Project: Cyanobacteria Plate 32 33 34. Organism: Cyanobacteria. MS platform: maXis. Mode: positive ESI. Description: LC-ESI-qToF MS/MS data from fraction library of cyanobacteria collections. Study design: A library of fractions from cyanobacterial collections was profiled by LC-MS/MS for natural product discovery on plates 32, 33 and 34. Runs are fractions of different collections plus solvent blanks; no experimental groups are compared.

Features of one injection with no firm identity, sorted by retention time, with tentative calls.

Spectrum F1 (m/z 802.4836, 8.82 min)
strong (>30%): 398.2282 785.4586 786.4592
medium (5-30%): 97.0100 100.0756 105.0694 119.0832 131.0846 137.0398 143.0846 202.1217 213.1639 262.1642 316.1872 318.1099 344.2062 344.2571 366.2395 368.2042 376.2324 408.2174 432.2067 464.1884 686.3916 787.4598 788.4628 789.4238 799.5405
Precursor loses NH3 to 785.4586. By mass alone: 105.0694 C8H9+. Formula: undetermined. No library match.

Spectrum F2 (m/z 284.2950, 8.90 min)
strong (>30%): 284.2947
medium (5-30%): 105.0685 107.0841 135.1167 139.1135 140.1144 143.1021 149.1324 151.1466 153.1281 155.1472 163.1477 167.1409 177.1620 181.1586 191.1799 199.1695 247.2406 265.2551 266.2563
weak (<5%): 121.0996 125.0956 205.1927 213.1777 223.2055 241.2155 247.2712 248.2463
Best ion formula, uncertain: C18H38NO+.

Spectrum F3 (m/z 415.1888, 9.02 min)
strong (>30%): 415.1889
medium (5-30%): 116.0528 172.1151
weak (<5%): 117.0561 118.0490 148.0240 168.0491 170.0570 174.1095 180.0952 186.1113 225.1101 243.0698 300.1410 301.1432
Best ion formula, uncertain: C18H36N2NaOS3+. Another ion of the same compound would help confirm this. Estimated probability 0.71.
Peak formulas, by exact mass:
- 415.1889 precursor
- 300.1410 C13H27NNaOS2+
- 225.1101 C8H21N2OS2+
- 172.1151 C9H18NS+
- 148.0240 C5H10NS2+
- 116.0528 C5H10NS+

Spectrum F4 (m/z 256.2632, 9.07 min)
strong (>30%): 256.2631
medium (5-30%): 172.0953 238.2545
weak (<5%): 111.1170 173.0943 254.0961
Best ion formula, uncertain: C16H34NO+.

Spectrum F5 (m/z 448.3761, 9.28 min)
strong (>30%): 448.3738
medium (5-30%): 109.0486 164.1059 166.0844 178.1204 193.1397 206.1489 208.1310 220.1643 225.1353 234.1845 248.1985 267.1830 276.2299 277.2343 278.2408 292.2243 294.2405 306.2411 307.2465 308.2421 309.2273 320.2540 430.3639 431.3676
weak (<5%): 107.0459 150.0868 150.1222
Ion C26H51NNaO3+, likely [M+Na]+ of C26H51NO3; structure open. Another ion of the same compound would help confirm this. Estimated probability 0.86.
Peak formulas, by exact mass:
- 448.3738 precursor
- 430.3639 C26H49NNaO2+ (loss of H2O)
- 320.2540 C18H35NNaO2+
- 306.2411 C17H33NNaO2+
- 294.2405 C16H33NNaO2+
- 292.2243 C16H31NNaO2+
- 276.2299 C16H31NNaO+
- 248.1985 C14H27NNaO+
- 234.1845 C15H24NO+
- 208.1310 C10H19NNaO2+
- 178.1204 C9H17NNaO+
- 166.0844 C7H13NNaO2+
- 164.1059 C10H14NO+
- 107.0459 C5H8NaO+

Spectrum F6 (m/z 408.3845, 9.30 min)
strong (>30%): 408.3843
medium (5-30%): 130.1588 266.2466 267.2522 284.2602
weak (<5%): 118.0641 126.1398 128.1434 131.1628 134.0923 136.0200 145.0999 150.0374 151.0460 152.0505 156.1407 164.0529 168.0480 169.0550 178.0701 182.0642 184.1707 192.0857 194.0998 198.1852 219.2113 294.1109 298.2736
Best ion formula, uncertain: C26H50NO2+. Estimated probability 0.65.
Peak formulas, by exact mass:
- 408.3843 precursor
- 298.2736 C18H36NO2+
- 284.2602 C17H34NO2+
- 266.2466 C17H32NO+
- 219.2113 C16H27+
- 198.1852 C12H24NO+
- 184.1707 C11H22NO+
- 130.1588 C8H20N+
- 128.1434 C8H18N+
- 118.0641 C8H8N+

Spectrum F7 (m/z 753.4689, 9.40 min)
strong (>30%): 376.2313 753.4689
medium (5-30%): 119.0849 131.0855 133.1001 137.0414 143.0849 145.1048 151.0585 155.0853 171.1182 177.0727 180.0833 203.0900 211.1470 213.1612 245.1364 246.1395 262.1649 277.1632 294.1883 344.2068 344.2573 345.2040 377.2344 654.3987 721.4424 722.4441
Precursor loses CH4O to 721.4424. By mass alone: 155.0853 C12H11+, 143.0849 C11H11+, 131.0855 C10H11+, 119.0849 C9H11+. Formula: undetermined. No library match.

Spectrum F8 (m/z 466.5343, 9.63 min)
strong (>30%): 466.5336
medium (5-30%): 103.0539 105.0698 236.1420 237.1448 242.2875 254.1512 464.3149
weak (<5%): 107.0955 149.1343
Best ion formula, uncertain: C32H68N+.

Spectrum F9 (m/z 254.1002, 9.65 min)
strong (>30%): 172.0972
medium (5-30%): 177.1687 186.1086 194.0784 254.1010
Ion C10H17NNaO5+, likely [M+Na]+ of C10H17NO5; structure open. Likely class: Carboxylic acids and derivatives. A better scan would help confirm this. Estimated probability 0.72.
Possible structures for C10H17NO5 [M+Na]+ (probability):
- 0.28 2-[acetyl(2-acetyloxyethyl)amino]ethyl acetate, CC(=O)OCCN(CCOC(C)=O)C(C)=O
- 0.05 CC(=O)OC1CN2CCC(O)C2C(O)C1O
- 0.04 (2-acetamido-3-acetyloxy-2-methylpropyl) acetate, CC(=O)NC(C)(COC(C)=O)COC(C)=O
- 0.03 CC(=O)OC1CCN2CC(O)C(O)C(O)C12
- 0.60 other
Peak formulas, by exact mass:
- 254.1010 precursor
- 194.0784 C8H13NNaO3+ (loss of C2H4O2)
- 172.0972 C8H14NO3+ (loss of C2H3NaO2)

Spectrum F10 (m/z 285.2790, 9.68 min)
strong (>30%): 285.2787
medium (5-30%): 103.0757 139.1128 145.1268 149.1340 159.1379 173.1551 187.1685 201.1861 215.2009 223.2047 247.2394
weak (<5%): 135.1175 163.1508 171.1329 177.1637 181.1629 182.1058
Ion C18H37O2+, likely [M+H]+ of C18H36O2; structure open. Likely class: Fatty Acyls. Estimated probability 0.99.
Possible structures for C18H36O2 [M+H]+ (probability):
- 0.30 stearic acid, CCCCCCCCCCCCCCCCCC(=O)O
- 0.06 8,10-dimethylhexadecanoic acid, CCCCCCC(C)CC(C)CCCCCCC(=O)O
- 0.64 other
Peak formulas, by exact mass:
- 285.2787 precursor
- 223.2047 C15H27O+ (loss of C3H10O)
- 215.2009 C13H27O2+ (loss of C5H10)
- 201.1861 C12H25O2+ (loss of C6H12)
- 187.1685 C11H23O2+ (loss of C7H14)
- 159.1379 C9H19O2+
- 139.1128 C9H15O+
- 135.1175 C10H15+
- 103.0757 C5H11O2+

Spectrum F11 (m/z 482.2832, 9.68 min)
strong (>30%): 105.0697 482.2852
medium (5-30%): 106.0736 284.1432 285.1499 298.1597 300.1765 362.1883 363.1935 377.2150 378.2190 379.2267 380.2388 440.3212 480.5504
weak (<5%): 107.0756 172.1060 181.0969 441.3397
Tentatively N,4-bis(1-phenylethyl)-N-[4-(1-phenylethyl)phenyl]aniline, CC(c1ccccc1)c1ccc(N(c2ccc(C(C)c3ccccc3)cc2)C(C)c2ccccc2)cc1 or a related isomer (C36H35N, [M+H]+). Estimated probability 0.51.
Possible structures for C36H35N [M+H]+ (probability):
- 0.34 N,4-bis(1-phenylethyl)-N-[4-(1-phenylethyl)phenyl]aniline, CC(c1ccccc1)c1ccc(N(c2ccc(C(C)c3ccccc3)cc2)C(C)c2ccccc2)cc1
- 0.66 other
Peak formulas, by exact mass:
- 482.2852 precursor
- 380.2388 C28H30N+
- 379.2267 C28H29N+•
- 378.2190 C28H28N+
- 377.2150 C28H27N+•
- 362.1883 C27H24N+
- 300.1765 C22H22N+
- 298.1597 C22H20N+
- 285.1499 C21H19N+•
- 284.1432 C21H18N+
- 105.0697 C8H9+

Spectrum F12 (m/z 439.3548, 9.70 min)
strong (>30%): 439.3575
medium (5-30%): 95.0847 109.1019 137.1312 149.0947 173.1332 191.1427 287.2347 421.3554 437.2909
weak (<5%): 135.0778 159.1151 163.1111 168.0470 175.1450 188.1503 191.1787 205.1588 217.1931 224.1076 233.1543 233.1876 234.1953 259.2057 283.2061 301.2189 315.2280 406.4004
Best ion formula, uncertain: C30H47O2+. A better scan would help confirm this.

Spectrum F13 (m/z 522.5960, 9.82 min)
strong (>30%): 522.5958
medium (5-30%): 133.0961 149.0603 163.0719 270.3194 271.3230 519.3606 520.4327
Ion formula C36H76N+; adduct and structure open. A better scan would help confirm this.

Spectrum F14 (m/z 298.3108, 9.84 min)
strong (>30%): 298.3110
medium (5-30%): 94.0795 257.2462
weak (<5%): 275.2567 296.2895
Ion formula C19H40NO+; adduct and structure open.

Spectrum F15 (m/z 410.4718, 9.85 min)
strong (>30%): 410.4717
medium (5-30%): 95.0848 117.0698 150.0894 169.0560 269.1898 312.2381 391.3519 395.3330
Best ion formula, uncertain: C28H60N+. A better scan would help confirm this.

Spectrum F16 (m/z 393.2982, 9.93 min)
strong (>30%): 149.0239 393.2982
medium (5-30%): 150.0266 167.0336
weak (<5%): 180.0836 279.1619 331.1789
Ion C22H42NaO4+, likely [M+Na]+ of C22H42O4; structure open.

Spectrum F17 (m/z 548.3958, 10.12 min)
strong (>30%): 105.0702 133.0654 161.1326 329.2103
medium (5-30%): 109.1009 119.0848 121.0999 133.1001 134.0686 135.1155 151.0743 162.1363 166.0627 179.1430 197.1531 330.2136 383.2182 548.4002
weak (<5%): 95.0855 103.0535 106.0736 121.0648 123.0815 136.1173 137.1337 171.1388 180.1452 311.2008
Ion C32H54NO6+, likely [M+NH4]+ of C32H50O6; structure open. Estimated probability 0.76.
Peak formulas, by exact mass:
- 548.4002 precursor
- 329.2103 C21H29O3+
- 197.1531 C12H21O2+
- 179.1430 C12H19O+
- 171.1388 C10H19O2+
- 161.1326 C12H17+
- 151.0743 C9H11O2+
- 133.1001 C10H13+
- 133.0654 C9H9O+
- 123.0815 C8H11O+
- 119.0848 C9H11+
- 109.1009 C8H13+
- 105.0702 C8H9+
- 103.0535 C8H7+
- 95.0855 C7H11+

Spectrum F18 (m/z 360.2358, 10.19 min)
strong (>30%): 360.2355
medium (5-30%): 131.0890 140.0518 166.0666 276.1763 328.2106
Ion C22H34NOS+, likely [M+H]+ of C22H33NOS; structure open. Estimated probability 0.81.
Possible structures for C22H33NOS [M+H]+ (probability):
- 0.48 Curacin D, C=CCC(CCC=CC=CCCC=CC1CSC(C2CC2C)=N1)OC
- 0.24 C=CCC(CCC(C)=CC=CCCC=CC1CSC(C2CC2)=N1)OC
- 0.04 CCNS1(C(c2ccccc2)C(C)(C)O)C=CC(C2CCCCC2)=C1
- 0.24 other
Peak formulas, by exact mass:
- 360.2355 precursor
- 328.2106 C21H30NS+ (loss of CH4O)
- 276.1763 C17H26NS+ (loss of C5H8O)
- 140.0518 C7H10NS+
- 131.0890 C7H15S+

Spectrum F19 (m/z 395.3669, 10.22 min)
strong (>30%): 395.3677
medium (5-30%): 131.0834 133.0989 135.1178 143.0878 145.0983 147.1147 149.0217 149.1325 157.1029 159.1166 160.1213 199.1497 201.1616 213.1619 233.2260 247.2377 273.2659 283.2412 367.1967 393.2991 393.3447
Best ion formula, uncertain: C29H47+.
